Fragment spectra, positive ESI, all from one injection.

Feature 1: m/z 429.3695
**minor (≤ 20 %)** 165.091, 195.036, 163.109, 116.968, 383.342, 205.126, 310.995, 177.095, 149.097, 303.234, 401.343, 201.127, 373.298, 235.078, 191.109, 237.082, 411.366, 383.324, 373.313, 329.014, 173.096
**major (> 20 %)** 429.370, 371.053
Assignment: Composition C29H49O2+; not identified further. This scan alone may not settle the call. Retention 555 s.

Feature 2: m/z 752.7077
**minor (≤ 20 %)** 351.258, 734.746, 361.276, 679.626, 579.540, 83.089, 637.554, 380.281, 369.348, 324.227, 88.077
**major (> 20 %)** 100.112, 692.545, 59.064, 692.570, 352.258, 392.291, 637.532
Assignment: Ion formula probably C47H94NO5+. This scan alone may not settle the call. Retention 559 s.

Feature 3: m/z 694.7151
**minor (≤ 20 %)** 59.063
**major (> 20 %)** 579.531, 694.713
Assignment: Reads as inorganic or metal-containing ion. Retention 566 s.

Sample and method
Sample origin: Homo sapiens
Study design: Fasted plasma from bipolar disorder patients and healthy controls was profiled by lipidomics after a 7-day diet journaling period. The aim is to find differences in lipid concentrations between bipolar and control subjects while correcting for diet, age, gender and medication.
Method: positive mode QTOF
Material: fasted plasma
Clinical group: bipolar disorder (type I)
Data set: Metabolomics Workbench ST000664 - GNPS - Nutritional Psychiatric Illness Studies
